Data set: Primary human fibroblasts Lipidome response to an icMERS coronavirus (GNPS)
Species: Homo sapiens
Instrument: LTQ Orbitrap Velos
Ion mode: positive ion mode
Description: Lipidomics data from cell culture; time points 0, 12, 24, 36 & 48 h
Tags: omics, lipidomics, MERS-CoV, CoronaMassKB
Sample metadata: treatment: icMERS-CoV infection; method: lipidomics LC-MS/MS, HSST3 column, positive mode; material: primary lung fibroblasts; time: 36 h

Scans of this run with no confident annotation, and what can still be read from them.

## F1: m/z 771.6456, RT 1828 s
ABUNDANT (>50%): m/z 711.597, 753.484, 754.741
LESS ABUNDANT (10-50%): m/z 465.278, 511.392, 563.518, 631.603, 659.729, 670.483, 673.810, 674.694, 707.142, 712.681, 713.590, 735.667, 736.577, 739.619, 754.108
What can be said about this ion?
Neutral losses: CH4O to 739.619, HCl to 735.667.

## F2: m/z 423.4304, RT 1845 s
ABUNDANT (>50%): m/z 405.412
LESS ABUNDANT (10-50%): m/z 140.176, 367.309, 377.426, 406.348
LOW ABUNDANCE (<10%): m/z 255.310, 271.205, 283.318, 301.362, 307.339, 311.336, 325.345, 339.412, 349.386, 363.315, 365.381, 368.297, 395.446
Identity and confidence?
The ion is C27H55N2O+. A better scan would help confirm this. Some main peaks are unassigned, so the spectrum may be mixed.

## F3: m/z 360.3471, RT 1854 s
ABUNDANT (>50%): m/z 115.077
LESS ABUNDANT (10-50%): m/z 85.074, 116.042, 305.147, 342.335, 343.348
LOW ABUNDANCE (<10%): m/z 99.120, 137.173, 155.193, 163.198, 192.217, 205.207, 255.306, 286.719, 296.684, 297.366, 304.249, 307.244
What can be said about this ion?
Ion formula probably C21H46NO3+.

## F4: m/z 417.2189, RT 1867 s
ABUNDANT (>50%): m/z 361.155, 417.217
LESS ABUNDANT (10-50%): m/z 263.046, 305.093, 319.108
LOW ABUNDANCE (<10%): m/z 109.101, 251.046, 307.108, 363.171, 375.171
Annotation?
Tentative formulas, best first: C24H34O4P+ (100% of fragment height). Neutral losses: C4H8 to 361.155.

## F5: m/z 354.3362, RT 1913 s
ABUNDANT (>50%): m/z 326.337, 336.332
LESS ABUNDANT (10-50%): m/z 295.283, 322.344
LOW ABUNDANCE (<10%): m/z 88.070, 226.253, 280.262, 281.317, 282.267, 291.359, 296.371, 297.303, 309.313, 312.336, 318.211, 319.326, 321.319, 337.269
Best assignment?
Ion formula probably C22H44NO2+.

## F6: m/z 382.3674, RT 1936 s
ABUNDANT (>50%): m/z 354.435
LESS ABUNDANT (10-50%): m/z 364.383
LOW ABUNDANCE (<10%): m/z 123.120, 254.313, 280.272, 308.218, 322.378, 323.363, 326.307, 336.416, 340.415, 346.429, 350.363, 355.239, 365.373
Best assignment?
Ion formula probably C24H48NO2+. Some main peaks are unassigned, so the spectrum may be mixed.

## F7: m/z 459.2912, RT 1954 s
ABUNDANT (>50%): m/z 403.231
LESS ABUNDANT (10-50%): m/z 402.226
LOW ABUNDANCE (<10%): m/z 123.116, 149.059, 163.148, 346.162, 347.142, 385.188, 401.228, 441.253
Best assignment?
Tentative formulas, best first: C24H43O8+ (75% of fragment height). Neutral losses: C4H8 to 403.231.

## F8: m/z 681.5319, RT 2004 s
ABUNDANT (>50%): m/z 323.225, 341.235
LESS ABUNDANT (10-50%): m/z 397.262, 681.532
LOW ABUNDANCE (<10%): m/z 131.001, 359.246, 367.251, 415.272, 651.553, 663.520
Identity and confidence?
Tentative formulas, best first: C37H79O6P2+ (96% of fragment height); C39H74N2O5P+ (96% of fragment height).

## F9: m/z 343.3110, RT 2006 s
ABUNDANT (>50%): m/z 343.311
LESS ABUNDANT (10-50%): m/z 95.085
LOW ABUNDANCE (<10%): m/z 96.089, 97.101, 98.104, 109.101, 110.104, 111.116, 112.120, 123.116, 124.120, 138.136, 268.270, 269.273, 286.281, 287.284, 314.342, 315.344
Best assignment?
Low-mass fragments fit 123.116 C9H15+, 111.116 C8H15+, 109.101 C8H13+, 97.101 C7H13+, 95.085 C7H11+.

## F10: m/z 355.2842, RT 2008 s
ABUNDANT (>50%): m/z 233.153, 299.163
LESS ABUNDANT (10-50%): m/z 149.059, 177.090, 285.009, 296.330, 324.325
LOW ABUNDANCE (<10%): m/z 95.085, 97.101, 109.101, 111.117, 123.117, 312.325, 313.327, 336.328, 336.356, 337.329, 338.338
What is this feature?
Low-mass fragments fit 109.101 C8H13+, 95.085 C7H11+.

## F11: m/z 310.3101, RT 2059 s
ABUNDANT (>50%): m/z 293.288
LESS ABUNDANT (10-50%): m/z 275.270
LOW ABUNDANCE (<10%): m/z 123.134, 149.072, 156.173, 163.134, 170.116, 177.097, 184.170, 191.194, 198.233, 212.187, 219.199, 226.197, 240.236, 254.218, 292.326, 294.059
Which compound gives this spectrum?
Ion formula probably C20H40NO+.

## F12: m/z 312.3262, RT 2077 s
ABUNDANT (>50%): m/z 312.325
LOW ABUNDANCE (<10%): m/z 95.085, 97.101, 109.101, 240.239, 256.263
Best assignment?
Ion C20H42NO+, likely [M+H]+ of C20H41NO; structure open.
Annotated peaks: m/z 95.085 C7H11+; m/z 97.101 C7H13+; m/z 109.101 C8H13+; m/z 256.263 C16H34NO+ (loss of C4H8); m/z 312.325 C20H42NO+ precursor

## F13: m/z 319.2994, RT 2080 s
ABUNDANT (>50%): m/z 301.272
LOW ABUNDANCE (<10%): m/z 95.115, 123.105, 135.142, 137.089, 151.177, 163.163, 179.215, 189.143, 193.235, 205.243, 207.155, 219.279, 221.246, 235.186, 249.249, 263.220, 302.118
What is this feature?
The ion is C22H39O+. A better scan would help confirm this. Some main peaks are unassigned, so the spectrum may be mixed.

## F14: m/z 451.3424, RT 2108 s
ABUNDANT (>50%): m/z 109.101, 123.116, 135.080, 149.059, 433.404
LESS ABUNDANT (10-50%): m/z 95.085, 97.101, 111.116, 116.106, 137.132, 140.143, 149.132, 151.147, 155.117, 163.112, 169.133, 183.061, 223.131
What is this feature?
Low-mass fragments fit 151.147 C11H19+, 149.132 C11H17+, 140.143 C9H18N+, 123.116 C9H15+, 111.116 C8H15+, 109.101 C8H13+, 97.101 C7H13+, 95.085 C7H11+.

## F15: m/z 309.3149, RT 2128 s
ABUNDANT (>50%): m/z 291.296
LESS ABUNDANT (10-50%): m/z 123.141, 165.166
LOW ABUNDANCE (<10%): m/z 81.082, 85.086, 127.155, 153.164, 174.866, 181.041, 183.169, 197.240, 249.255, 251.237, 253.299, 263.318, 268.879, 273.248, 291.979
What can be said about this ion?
The ion is C21H41O+. A better scan would help confirm this.
